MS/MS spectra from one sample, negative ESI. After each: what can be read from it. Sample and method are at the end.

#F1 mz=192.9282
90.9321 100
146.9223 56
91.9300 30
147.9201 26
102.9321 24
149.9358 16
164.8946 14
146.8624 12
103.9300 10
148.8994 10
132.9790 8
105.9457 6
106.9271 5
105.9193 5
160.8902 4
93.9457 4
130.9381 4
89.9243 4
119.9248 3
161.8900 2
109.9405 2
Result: Likely inorganic or metal-containing ion. RT 25.3 min. Collision energy 21.5.

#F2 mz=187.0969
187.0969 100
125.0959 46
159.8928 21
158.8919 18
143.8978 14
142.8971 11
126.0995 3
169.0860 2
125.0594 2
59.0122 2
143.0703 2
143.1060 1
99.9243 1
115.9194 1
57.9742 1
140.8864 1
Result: Likely inorganic or metal-containing ion. This scan alone may not settle the call. RT 25.3 min. Collision energy 21.5.

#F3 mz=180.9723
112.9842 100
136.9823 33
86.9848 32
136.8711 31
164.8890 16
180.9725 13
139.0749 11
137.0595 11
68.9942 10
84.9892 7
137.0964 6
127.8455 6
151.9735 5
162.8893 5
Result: Likely inorganic or metal-containing ion. RT 25.4 min. Collision energy 21.5.

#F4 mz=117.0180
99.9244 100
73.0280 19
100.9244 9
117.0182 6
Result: Likely inorganic or metal-containing ion. The spectrum may be mixed. RT 25.4 min. Collision energy 21.5.

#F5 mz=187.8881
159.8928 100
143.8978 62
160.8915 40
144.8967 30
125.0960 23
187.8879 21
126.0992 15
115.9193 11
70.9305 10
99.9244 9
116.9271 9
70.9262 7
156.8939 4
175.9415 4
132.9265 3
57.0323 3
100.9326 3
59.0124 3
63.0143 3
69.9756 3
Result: Likely inorganic or metal-containing ion. RT 25.4 min. Collision energy 21.5.

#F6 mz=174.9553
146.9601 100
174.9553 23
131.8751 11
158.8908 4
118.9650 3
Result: Likely inorganic or metal-containing ion. RT 25.4 min. Collision energy 21.5.

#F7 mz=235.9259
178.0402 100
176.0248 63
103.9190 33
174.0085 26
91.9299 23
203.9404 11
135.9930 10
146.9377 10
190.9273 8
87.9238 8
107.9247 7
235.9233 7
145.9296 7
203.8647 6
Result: Likely inorganic or metal-containing ion. RT 25.4 min. Collision energy 21.5.

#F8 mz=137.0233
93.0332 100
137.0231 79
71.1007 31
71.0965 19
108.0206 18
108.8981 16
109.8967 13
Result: Precursor loses CO2 to 93.0332. RT 25.4 min. Collision energy 21.5.

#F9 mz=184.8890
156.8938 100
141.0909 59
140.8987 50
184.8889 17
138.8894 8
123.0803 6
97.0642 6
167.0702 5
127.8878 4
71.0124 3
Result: Precursor loses CO to 156.8938, CO2 to 140.8987. The spectrum may be mixed. RT 25.4 min. Collision energy 21.5.

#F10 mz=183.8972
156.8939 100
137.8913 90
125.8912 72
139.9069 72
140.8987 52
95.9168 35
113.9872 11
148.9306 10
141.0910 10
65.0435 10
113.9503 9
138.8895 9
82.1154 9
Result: Likely inorganic or metal-containing ion. RT 25.4 min. Collision energy 21.5.

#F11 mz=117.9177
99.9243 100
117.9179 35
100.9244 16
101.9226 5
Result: Likely inorganic or metal-containing ion. This scan alone may not settle the call. The spectrum may be mixed. RT 25.4 min. Collision energy 21.5.

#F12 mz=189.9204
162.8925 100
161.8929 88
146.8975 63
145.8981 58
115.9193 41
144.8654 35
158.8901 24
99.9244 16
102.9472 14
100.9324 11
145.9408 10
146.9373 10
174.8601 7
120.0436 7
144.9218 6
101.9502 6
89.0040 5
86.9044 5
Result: Likely inorganic or metal-containing ion. RT 25.4 min. Collision energy 21.5.

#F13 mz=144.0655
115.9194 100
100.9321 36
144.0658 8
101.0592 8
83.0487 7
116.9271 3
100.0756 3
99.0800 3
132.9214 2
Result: Likely inorganic or metal-containing ion. RT 25.4 min. Collision energy 21.5.

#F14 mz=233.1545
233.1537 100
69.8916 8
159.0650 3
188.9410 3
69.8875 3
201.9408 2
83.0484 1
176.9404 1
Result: Likely inorganic or metal-containing ion. This scan alone may not settle the call. RT 25.4 min. Collision energy 21.5.

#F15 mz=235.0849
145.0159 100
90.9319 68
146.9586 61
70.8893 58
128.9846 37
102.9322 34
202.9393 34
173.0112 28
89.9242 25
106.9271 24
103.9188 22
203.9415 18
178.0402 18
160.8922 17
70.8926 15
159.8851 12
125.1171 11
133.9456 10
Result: Likely inorganic or metal-containing ion. This scan alone may not settle the call. RT 25.4 min. Collision energy 21.5.

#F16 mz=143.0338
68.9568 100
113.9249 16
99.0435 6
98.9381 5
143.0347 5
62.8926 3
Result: Likely inorganic or metal-containing ion. This scan alone may not settle the call. The spectrum may be mixed. RT 25.4 min. Collision energy 21.5.

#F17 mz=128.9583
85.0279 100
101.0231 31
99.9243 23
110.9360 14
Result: Likely inorganic or metal-containing ion. This scan alone may not settle the call. The spectrum may be mixed. RT 25.4 min. Collision energy 21.5.

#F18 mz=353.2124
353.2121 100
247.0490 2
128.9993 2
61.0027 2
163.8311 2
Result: Ion formula probably C23H29O3-. This scan alone may not settle the call. RT 25.4 min. Collision energy 21.5.

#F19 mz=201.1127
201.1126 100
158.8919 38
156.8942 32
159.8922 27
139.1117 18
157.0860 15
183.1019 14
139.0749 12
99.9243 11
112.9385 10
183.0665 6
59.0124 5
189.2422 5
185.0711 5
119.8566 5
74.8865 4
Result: Composition C10H17O4-; not identified further. The spectrum may be mixed. RT 25.4 min. Collision energy 21.5.

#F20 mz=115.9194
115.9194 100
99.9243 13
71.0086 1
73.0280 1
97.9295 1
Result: Likely inorganic or metal-containing ion. This scan alone may not settle the call. RT 25.4 min. Collision energy 21.5.

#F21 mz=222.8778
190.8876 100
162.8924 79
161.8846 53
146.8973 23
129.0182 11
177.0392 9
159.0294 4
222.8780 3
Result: Likely inorganic or metal-containing ion. RT 25.4 min. Collision energy 21.5.

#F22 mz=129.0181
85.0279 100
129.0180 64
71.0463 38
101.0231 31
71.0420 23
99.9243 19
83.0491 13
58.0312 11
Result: Likely inorganic or metal-containing ion. This scan alone may not settle the call. The spectrum may be mixed. RT 25.4 min. Collision energy 21.5.

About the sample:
Organism: Solanum lycopersicum
MS platform: Thermo Q Exactive Plus Orbitrap
Preparation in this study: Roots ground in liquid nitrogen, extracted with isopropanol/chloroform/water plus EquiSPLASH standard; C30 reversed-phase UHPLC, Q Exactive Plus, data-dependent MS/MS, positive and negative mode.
Material: roots
Strain: Moneymaker
Extract: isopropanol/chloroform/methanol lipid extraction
Method: C30 reversed phase, negative mode
Treatment: hypoxia (48 h waterlogging)
Data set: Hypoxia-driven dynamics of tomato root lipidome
